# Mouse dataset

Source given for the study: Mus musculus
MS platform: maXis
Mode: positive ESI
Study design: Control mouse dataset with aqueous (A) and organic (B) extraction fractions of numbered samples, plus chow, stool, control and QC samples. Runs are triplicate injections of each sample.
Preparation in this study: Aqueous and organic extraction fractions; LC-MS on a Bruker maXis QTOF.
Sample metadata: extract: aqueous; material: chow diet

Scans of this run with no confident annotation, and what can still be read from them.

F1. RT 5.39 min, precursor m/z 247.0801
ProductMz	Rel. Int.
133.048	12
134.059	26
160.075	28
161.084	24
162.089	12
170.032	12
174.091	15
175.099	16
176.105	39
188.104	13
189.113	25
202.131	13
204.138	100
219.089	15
Formula: undetermined. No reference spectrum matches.

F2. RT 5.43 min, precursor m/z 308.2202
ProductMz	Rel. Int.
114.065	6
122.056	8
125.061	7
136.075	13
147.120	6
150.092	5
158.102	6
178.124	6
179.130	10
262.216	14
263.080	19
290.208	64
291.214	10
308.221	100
Best ion formula, uncertain: C18H30NO3+.

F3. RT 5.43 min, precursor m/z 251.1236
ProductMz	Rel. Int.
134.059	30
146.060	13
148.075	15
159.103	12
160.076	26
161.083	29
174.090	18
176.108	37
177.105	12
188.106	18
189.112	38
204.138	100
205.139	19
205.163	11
Formula: undetermined. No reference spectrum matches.

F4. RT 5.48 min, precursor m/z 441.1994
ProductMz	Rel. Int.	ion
117.032	12
145.027	29
146.032	4
149.057	6
177.054	100	C10H9O3+ feruloyl acylium
178.057	17
248.124	4
265.153	12	C14H21N2O3+ (*NCCCCNC(=O)C=Cc1ccc(O)c(OC)c1)
266.159	4
439.193	6
441.204	6	C24H29N2O6+ precursor
[M+H]+ of C24H28N2O6, probably Diferuloyl putrescine, COc1cc(C=CC(=O)NCCCCNC(=O)C=Cc2ccc(O)c(OC)c2)ccc1O.
Ranked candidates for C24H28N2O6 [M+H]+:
  0.80 Diferuloyl putrescine, COc1cc(C=CC(=O)NCCCCNC(=O)C=Cc2ccc(O)c(OC)c2)ccc1O
  0.20 something else

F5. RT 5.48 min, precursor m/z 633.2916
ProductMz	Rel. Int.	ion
120.076	28	C3H10N3O2+
129.105	40
171.122	27
269.076	35	C11H13N2O6+
287.142	32	C21H19O+
337.118	68	C19H17N2O4+
338.122	42	C16H20NO7+
339.135	100	C19H19N2O4+
344.176	28	C22H22N3O+
371.160	34	C20H23N2O5+
460.177	60
479.206	46	C28H31O7+ (C6H10N4O lost)
510.225	41
603.278	30	C33H39N4O7+ (CH2O lost)
Likely formula C34H40N4O8 ([M+H]+, ion C34H41N4O8+). This scan alone may not settle the call.
Ranked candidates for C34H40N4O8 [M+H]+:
  0.47 C=CC1=C(C)C(Cc2[nH]c(C3c4[nH]c(CC5NC(=O)C(C)=C5CCO)c(C)c4C(=O)C3C(=O)OC)c(CCC(=O)O)c2C)NC1=O
  0.53 something else

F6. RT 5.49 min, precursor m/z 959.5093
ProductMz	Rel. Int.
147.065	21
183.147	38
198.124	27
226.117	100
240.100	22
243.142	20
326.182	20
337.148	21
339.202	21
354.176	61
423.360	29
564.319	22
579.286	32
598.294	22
Formula: undetermined. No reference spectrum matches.

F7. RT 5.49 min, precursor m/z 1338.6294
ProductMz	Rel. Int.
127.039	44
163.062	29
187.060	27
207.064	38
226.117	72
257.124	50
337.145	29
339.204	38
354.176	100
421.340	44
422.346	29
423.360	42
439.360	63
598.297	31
Fragments with one fitting formula: 127.039 C6H7O3+. Formula: undetermined. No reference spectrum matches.

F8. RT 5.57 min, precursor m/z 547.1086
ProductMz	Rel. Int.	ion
109.028	4	C6H5O2+
127.039	5	C6H7O3+
147.042	10
299.054	100	C16H11O6+
300.057	14
341.064	8	C18H13O7+
382.209	6
Likely formula C25H22O14 ([M+H]+, ion C25H23O14+). Class: Isoflavonoids.
Ranked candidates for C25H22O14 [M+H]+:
  0.26 O=C(O)CC(=O)OCC1OC(Oc2ccc(-c3coc4cc5c(c(O)c4c3=O)OCO5)cc2)C(O)C(O)C1O
  0.74 something else
